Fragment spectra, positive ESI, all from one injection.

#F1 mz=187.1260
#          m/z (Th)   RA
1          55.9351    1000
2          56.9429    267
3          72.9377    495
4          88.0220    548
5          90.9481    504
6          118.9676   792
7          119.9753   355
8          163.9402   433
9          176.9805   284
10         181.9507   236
Best ion formula, uncertain: C9H19N2S+. The call may need more than this one scan. Much of the strong signal is not assigned to this ion. Observed at 0.5 min.

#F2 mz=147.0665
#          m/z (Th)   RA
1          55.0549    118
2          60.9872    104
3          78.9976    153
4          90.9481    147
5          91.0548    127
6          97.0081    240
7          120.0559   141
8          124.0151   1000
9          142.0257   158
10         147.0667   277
Best ion formula, uncertain: C6H12NOS+. The selected precursor is its M+1 isotope peak. Observed at 1.9 min.

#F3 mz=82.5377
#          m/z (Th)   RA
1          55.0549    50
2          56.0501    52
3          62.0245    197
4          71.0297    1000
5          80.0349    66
No formula scored well. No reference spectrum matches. Observed at 2.0 min.

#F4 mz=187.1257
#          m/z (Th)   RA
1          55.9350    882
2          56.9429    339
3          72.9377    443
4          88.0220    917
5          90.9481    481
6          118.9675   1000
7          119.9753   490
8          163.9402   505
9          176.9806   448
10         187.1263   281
Best ion formula, uncertain: C9H19N2S+. The call may need more than this one scan. Much of the strong signal is not assigned to this ion. Observed at 2.1 min.

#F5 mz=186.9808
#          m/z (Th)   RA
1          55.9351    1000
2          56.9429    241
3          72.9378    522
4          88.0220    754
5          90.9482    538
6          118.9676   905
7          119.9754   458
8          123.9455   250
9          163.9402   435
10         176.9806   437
Likely inorganic or metal-containing ion. Observed at 2.2 min.

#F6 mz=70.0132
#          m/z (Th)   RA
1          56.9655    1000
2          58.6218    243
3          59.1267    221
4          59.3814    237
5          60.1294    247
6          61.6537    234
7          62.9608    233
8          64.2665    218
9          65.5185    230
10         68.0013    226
Likely inorganic or metal-containing ion. Observed at 2.5 min.

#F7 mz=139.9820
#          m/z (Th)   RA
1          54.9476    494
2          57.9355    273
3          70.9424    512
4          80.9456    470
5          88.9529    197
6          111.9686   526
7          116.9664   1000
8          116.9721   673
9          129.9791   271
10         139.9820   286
Likely inorganic or metal-containing ion. Observed at 2.6 min.

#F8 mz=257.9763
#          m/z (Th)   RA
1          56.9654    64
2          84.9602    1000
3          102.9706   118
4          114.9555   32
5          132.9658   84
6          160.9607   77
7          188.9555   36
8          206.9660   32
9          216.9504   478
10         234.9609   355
Likely inorganic or metal-containing ion. Observed at 2.7 min.

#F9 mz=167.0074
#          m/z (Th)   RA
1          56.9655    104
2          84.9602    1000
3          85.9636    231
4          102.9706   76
Likely inorganic or metal-containing ion. Observed at 2.8 min.

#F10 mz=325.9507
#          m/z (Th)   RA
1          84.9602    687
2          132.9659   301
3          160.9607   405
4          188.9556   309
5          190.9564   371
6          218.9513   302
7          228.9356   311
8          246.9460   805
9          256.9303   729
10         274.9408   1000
Likely inorganic or metal-containing ion. Observed at 3.0 min.

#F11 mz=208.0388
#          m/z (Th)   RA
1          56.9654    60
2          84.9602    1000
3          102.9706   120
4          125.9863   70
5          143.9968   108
Likely inorganic or metal-containing ion. Observed at 3.0 min.

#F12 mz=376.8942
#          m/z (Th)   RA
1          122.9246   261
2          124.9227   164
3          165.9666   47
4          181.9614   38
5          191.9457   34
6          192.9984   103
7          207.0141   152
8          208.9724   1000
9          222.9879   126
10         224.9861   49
Likely inorganic or metal-containing ion. Observed at 3.1 min.

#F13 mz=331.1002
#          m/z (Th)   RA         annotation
1          56.9655    407
2          116.0023   63
3          124.0071   160
4          142.0175   1000
5          159.0443   53
6          160.0281   578        C6H7KN3+
7          203.0338   859        C7H8KN4O+
8          221.0444   217        C7H10KN4O2+
9          313.0816   208
10         314.0654   90
Best ion formula, uncertain: C10H20KN4O6+. This ion alone may not settle the call. Observed at 3.2 min.

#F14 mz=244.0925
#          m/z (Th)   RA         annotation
1          56.0501    78         C3H6N+
2          70.0658    72         C4H8N+
3          83.0609    42         C4H7N2+
4          84.0450    1000       C4H6NO+
5          112.0508   63         C4H6N3O+
6          129.0659   47         C5H9N2O2+
7          130.0500   282        C5H8NO3+
8          181.0607   115        C8H9N2O3+
9          198.0873   69         C8H12N3O3+
10         227.0660   107        C9H11N2O5+
Tentatively gamma-Glutamyl-beta-cyanoalanine, N#CCC(NC(=O)CCC(N)C(=O)O)C(=O)O or a related isomer (C9H13N3O5, [M+H]+). Likely class: Carboxylic acids and derivatives. Observed at 3.5 min.
Chance of each structure for C9H13N3O5 [M+H]+: gamma-Glutamyl-beta-cyanoalanine, N#CCC(NC(=O)CCC(N)C(=O)O)C(=O)O: 0.43; not listed: 0.57

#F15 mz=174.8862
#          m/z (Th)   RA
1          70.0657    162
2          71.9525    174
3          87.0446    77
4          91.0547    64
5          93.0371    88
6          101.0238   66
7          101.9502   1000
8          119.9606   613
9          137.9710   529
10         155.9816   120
No formula scored well. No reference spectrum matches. Observed at 3.7 min.

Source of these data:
Organism: Arabidopsis thaliana
Mass spectrometer: Q Exactive
Study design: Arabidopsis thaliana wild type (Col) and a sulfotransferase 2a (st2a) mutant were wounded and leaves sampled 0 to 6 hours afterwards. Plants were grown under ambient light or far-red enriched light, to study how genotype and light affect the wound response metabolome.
This injection: method: C18 reverse phase, positive ESI, Q Exactive; setting: ambient light; treatment: wounding; genotype: wild type (Col); extract: methanol-water (1:1); material: leaves; time: 3 h after wounding
Project: Athaliana WT mutant 0-6h positive mode
